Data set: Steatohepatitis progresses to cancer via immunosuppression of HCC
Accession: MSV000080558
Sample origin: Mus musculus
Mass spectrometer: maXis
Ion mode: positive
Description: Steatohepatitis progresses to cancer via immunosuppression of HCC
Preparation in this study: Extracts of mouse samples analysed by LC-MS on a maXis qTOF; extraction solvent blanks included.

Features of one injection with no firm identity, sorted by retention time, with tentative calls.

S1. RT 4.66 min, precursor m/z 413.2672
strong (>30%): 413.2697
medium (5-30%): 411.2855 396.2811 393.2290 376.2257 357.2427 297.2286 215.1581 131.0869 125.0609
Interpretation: Best ion formula, uncertain: C24H38NaO4+. This scan alone may not settle the call.

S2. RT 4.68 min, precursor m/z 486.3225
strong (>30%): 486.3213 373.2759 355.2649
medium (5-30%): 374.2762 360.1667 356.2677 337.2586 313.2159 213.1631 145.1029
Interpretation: Best ion formula, uncertain: C29H44NO5+.
Peaks: m/z 145.1029 C11H13+ | m/z 213.1631 C16H21+ | m/z 313.2159 C21H29O2+ (C8H15NO3 lost) | m/z 355.2649 C24H35O2+ (C5H9NO3 lost) | m/z 373.2759 C24H37O3+ (C5H7NO2 lost) | m/z 486.3213 C29H44NO5+ precursor

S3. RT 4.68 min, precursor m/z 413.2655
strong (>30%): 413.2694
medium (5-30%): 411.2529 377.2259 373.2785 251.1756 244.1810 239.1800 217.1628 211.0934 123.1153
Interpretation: Best ion formula, uncertain: C24H38NaO4+. This scan alone may not settle the call.

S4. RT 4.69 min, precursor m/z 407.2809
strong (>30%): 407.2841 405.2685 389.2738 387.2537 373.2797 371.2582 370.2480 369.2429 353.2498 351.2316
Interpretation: Ion formula C24H39O5+; adduct and structure open.

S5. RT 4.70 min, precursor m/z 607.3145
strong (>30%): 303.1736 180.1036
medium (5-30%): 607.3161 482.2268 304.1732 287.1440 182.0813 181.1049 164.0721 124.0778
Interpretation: Ion C33H43N4O7+, likely [M+H]+ of C33H42N4O7; structure open. Class: Tetrapyrroles and derivatives.
Peaks: m/z 124.0778 C7H10NO+ | m/z 164.0721 C9H10NO2+ | m/z 180.1036 C10H14NO2+ | m/z 182.0813 C9H12NO3+ | m/z 287.1440 C21H19O+ | m/z 482.2268 C26H32N3O6+ (C7H11NO lost) | m/z 607.3161 C33H43N4O7+ precursor

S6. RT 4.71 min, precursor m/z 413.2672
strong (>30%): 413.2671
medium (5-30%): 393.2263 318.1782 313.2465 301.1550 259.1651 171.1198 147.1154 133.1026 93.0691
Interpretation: Best ion formula, uncertain: C24H38NaO4+. This scan alone may not settle the call.

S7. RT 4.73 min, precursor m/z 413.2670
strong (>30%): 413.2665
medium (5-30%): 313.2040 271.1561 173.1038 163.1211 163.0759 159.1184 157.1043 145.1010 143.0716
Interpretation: Best ion formula, uncertain: C24H38NaO4+. This scan alone may not settle the call.

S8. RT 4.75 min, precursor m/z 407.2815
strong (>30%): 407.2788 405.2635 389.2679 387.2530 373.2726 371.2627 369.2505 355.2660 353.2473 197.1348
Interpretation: Ion formula C24H39O5+; adduct and structure open.

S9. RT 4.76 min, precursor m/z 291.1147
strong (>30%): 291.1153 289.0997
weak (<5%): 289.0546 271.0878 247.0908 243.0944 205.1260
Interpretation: Best ion formula, uncertain: C18H15N2O2+.

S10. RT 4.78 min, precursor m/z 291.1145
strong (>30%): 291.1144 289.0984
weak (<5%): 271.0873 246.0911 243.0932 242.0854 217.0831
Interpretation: Best ion formula, uncertain: C18H15N2O2+.

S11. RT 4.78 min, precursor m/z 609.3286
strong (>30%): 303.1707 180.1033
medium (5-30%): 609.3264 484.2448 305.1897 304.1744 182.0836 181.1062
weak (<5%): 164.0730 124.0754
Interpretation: Ion C33H45N4O7+, likely [M+H]+ of C33H44N4O7; structure open. Class: Tetrapyrroles and derivatives.
Possible structures for C33H44N4O7 [M+H]+ (probability): CCC1=C(C)C(Cc2[nH]c(Cc3[nH]c(CC4NC(=O)C(C)=C4CCO)c(C)c3CCC(=O)O)c(CCC(=O)O)c2C)NC1=O 0.30 | CC=C1C(=O)NC(Cc2[nH]c(Cc3[nH]c(=CC4NC(=O)C(C)C4CC)c(=CO)c3CCC(=O)O)c(CCC(=O)O)c2C)C1C 0.04 | CCC1C(=O)NC(Cc2[nH]c(Cc3[nH]c(C=C4NC(=O)C(C)C4CC)c(C)c3CCC(=O)O)c(CCC(=O)O)c2C)C1=CO 0.04 | not listed 0.62
Peaks: m/z 124.0754 C7H10NO+ | m/z 180.1033 C10H14NO2+ | m/z 182.0836 C9H12NO3+ | m/z 609.3264 C33H45N4O7+ precursor

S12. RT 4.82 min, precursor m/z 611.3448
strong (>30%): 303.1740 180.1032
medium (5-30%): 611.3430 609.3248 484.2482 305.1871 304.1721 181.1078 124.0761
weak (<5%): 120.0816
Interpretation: Ion C33H47N4O7+, likely [M+H]+ of C33H46N4O7; structure open. Class: Tetrapyrroles and derivatives.
Peaks: m/z 124.0761 C7H10NO+ | m/z 180.1032 C10H14NO2+ | m/z 304.1721 C21H22NO+ | m/z 305.1871 C17H25N2O3+ | m/z 611.3430 C33H47N4O7+ precursor

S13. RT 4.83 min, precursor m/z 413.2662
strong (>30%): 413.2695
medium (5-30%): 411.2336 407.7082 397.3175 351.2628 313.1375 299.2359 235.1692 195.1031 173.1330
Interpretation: Best ion formula, uncertain: C24H38NaO4+. This scan alone may not settle the call.

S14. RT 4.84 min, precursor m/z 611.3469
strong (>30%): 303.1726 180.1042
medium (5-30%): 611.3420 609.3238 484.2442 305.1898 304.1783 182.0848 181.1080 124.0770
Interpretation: Ion C33H47N4O7+, likely [M+H]+ of C33H46N4O7; structure open. Class: Tetrapyrroles and derivatives.
Peaks: m/z 124.0770 C7H10NO+ | m/z 180.1042 C10H14NO2+ | m/z 484.2442 C26H34N3O6+ (C7H13NO lost) | m/z 611.3420 C33H47N4O7+ precursor

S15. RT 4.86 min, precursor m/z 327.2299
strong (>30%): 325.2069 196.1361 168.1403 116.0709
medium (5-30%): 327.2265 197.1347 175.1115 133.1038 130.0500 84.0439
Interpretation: Best ion formula, uncertain: C17H31N2O4+. This scan alone may not settle the call.
Peaks: m/z 84.0439 C4H6NO+ | m/z 116.0709 C5H10NO2+ | m/z 130.0500 C5H8NO3+ (C12H23NO lost) | m/z 168.1403 C10H18NO+ (C7H13NO3 lost) | m/z 175.1115 C12H15O+ (C5H16N2O3 lost) | m/z 196.1361 C11H18NO2+ (C6H13NO2 lost) | m/z 197.1347 C15H17+ (C2H14N2O4 lost) | m/z 327.2265 C17H31N2O4+ precursor

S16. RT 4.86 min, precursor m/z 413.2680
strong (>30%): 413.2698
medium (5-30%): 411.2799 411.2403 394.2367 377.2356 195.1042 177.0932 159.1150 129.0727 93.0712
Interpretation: Best ion formula, uncertain: C24H38NaO4+. This scan alone may not settle the call.

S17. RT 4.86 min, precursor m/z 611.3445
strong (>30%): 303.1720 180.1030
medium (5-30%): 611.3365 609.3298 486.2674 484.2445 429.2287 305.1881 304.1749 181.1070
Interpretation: Ion C33H47N4O7+, likely [M+H]+ of C33H46N4O7; structure open.
Peaks: m/z 180.1030 C10H14NO2+ | m/z 303.1720 C17H23N2O3+ | m/z 429.2287 C25H33O6+ (C8H14N4O lost) | m/z 484.2445 C26H34N3O6+ (C7H13NO lost)

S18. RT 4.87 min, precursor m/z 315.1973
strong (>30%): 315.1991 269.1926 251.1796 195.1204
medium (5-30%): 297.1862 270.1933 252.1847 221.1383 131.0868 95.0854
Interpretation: Ion C20H27O3+, likely [M+H]+ of C20H26O3; structure open.
Peaks: m/z 95.0854 C7H11+ | m/z 131.0868 C10H11+ (C10H16O3 lost) | m/z 251.1796 C19H23+ (CH2O2 + H2O lost) | m/z 269.1926 C19H25O+ (CH2O2 lost) | m/z 297.1862 C20H25O2+ (H2O lost) | m/z 315.1991 C20H27O3+ precursor

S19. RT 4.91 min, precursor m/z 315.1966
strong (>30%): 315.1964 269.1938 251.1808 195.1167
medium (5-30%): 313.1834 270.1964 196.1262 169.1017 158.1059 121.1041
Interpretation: Ion C20H27O3+, likely [M+H]+ of C20H26O3; structure open.
Peaks: m/z 169.1017 C13H13+ (C7H14O3 lost) | m/z 195.1167 C15H15+ (C5H12O3 lost) | m/z 251.1808 C19H23+ (CH2O2 + H2O lost) | m/z 269.1938 C19H25O+ (CH2O2 lost) | m/z 315.1964 C20H27O3+ precursor

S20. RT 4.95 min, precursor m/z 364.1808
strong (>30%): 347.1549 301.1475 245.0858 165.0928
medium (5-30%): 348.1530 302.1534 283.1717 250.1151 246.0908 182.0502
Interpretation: Ion C16H30NO6S+, likely [M+NH4]+ of C16H26O6S; structure open.
Peaks: m/z 165.0928 C10H13O2+ (C6H17NO4S lost) | m/z 182.0502 C5H12NO4S+ (C11H18O2 lost) | m/z 245.0858 C11H17O4S+ (C5H13NO2 lost) | m/z 301.1475 C15H25O4S+ (CH5NO2 lost) | m/z 347.1549 C16H27O6S+ (NH3 lost) | m/z 348.1530 C15H26NO6S+ (CH4 lost)

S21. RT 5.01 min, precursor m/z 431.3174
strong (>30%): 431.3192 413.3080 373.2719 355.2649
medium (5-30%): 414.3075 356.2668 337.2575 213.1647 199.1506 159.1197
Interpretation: Best ion formula, uncertain: C27H43O4+.
Peaks: m/z 199.1506 C15H19+ | m/z 213.1647 C16H21+ | m/z 337.2575 C24H33O+ (C3H10O3 lost) | m/z 355.2649 C24H35O2+ (C3H8O2 lost) | m/z 373.2719 C24H37O3+ (C3H6O lost) | m/z 413.3080 C27H41O3+ (H2O lost) | m/z 431.3192 C27H43O4+ precursor

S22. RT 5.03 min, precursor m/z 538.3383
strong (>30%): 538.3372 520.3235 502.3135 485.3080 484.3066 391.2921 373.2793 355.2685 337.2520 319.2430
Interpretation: Best ion formula, uncertain: C29H48NO8+. Class: Steroids and steroid derivatives.
Possible structures for C29H47NO8 [M+H]+ (probability): Glu-CA, CC(CCC(=O)NC(CCC(=O)O)C(=O)O)C1CCC2C3C(O)CC4CC(O)CCC4(C)C3CC(O)C12C 0.06 | CC(CCC(=O)O)C1CCC2C3C(O)CC4CC(OC(=O)CCC(N)C(=O)O)CCC4(C)C3CC(O)C12C 0.04 | not listed 0.90
Peaks: m/z 355.2685 C24H35O2+ (C5H13NO6 lost) | m/z 484.3066 C29H42NO5+ (3 H2O lost) | m/z 502.3135 C29H44NO6+ (2 H2O lost) | m/z 520.3235 C29H46NO7+ (H2O lost) | m/z 538.3372 C29H48NO8+ precursor

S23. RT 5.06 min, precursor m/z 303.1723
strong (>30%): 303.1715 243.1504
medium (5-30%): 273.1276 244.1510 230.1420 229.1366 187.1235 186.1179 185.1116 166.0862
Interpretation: Best ion formula, uncertain: C17H23N2O3+.
Peaks: m/z 166.0862 C9H12NO2+ (C8H11NO lost) | m/z 187.1235 C12H15N2+ (C5H8O3 lost) | m/z 229.1366 C14H17N2O+ (C3H6O2 lost) | m/z 243.1504 C15H19N2O+ (C2H4O2 lost) | m/z 273.1276 C15H17N2O3+ (C2H6 lost) | m/z 303.1715 C17H23N2O3+ precursor

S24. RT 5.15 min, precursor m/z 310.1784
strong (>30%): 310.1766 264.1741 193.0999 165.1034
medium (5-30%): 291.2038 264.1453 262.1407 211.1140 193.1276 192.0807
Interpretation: Best ion formula, uncertain: C15H24N3O4+. This scan alone may not settle the call.
Peaks: m/z 165.1034 C9H13N2O+ (C6H11NO3 lost) | m/z 192.0807 C14H10N+ (CH14N2O4 lost) | m/z 193.0999 C10H13N2O2+ (C5H11NO2 lost) | m/z 264.1741 C14H22N3O2+ (CH2O2 lost) | m/z 310.1766 C15H24N3O4+ precursor

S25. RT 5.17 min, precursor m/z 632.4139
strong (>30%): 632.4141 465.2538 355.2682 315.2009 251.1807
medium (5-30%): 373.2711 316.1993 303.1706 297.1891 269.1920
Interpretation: Best ion formula, uncertain: C36H58NO8+. This scan alone may not settle the call.
Peaks: m/z 251.1807 C19H23+ | m/z 269.1920 C19H25O+ | m/z 355.2682 C24H35O2+ | m/z 373.2711 C24H37O3+ | m/z 465.2538 C25H37O8+ (C11H21N lost) | m/z 632.4141 C36H58NO8+ precursor

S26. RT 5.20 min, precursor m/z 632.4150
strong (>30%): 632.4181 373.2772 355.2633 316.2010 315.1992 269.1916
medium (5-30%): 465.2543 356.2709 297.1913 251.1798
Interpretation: Best ion formula, uncertain: C36H58NO8+. This scan alone may not settle the call.
Peaks: m/z 251.1798 C19H23+ | m/z 269.1916 C19H25O+ | m/z 297.1913 C13H29O7+ | m/z 355.2633 C24H35O2+ | m/z 373.2772 C24H37O3+ | m/z 465.2543 C25H37O8+ (C11H21N lost) | m/z 632.4181 C36H58NO8+ precursor

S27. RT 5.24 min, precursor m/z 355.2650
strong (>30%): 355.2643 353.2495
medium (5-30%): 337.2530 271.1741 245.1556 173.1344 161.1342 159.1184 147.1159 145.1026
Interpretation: Ion formula C24H35O2+; adduct and structure open. Class: Steroids and steroid derivatives.
Peaks: m/z 145.1026 C11H13+ | m/z 147.1159 C11H15+ | m/z 159.1184 C12H15+ (C12H20O2 lost) | m/z 161.1342 C12H17+ (C12H18O2 lost) | m/z 173.1344 C13H17+ (C11H18O2 lost) | m/z 245.1556 C16H21O2+ (C8H14 lost) | m/z 337.2530 C24H33O+ (H2O lost) | m/z 355.2643 C24H35O2+ precursor

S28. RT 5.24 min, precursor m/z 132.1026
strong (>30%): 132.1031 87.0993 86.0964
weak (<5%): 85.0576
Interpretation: Ion C6H14NO2+, likely [M+H]+ of C6H13NO2; structure open. Class: Carboxylic acids and derivatives.
Possible structures for C6H13NO2 [M+H]+ (probability): Isoleucine, CCC(C)C(N)C(=O)O 0.30 | Leucine, CC(C)CC(N)C(=O)O 0.05 | not listed 0.65
Peaks: m/z 86.0964 C5H12N+ (CH2O2 lost) | m/z 132.1031 C6H14NO2+ precursor

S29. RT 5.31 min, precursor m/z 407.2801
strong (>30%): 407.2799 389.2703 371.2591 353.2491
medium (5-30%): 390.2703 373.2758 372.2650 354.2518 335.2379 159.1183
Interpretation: Tentatively 3-alpha-7-beta-12-keto, CC(CCC(=O)O)C1CCC2C3C(O)CC4CC(O)CCC4(C)C3CC(=O)C12C (C24H38O5, [M+H]+). Class: Steroids and steroid derivatives.
Possible structures for C24H38O5 [M+H]+ (probability): 3-alpha-7-beta-12-keto, CC(CCC(=O)O)C1CCC2C3C(O)CC4CC(O)CCC4(C)C3CC(=O)C12C 0.56 | 3alpha,12beta-Dihydroxy-11-oxo-5beta-cholan-24-oic Acid, CC(CCC(=O)O)C1CCC2C3CCC4CC(O)CCC4(C)C3C(=O)C(O)C12C 0.05 | CC(CCC(=O)O)C1CC(=O)C2C3CCC4CC(O)CCC4(C)C3CC(O)C12C 0.04 | not listed 0.35
Peaks: m/z 159.1183 C12H15+ | m/z 335.2379 C24H31O+ (H8O4 lost) | m/z 353.2491 C24H33O2+ (3 H2O lost) | m/z 371.2591 C24H35O3+ (2 H2O lost) | m/z 389.2703 C24H37O4+ (H2O lost) | m/z 407.2799 C24H39O5+ precursor

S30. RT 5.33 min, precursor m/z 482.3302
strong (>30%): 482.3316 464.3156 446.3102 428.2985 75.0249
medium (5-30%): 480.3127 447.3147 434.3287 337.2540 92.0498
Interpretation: [M+H]+ of C27H47NO4S; a weak lead is CSCCNC(=O)CCC(C)C1CCC2C3C(O)CC4CC(O)CCC4(C)C3CC(O)C12C or something close to it. Class: Steroids and steroid derivatives. This scan alone may not settle the call.
Possible structures for C27H47NO4S [M+H]+ (probability): CSCCNC(=O)CCC(C)C1CCC2C3C(O)CC4CC(O)CCC4(C)C3CC(O)C12C 0.37 | CSCCNC(=O)CCC(C)C1CCC2C3C(O)C(O)C4CC(O)CCC4(C)C3CCC12C 0.11 | not listed 0.52
Peaks: m/z 92.0498 C6H6N+ | m/z 428.2985 C27H42NOS+ (3 H2O lost) | m/z 434.3287 C26H44NO4+ (CH4S lost) | m/z 446.3102 C27H44NO2S+ (2 H2O lost) | m/z 482.3316 C27H48NO4S+ precursor
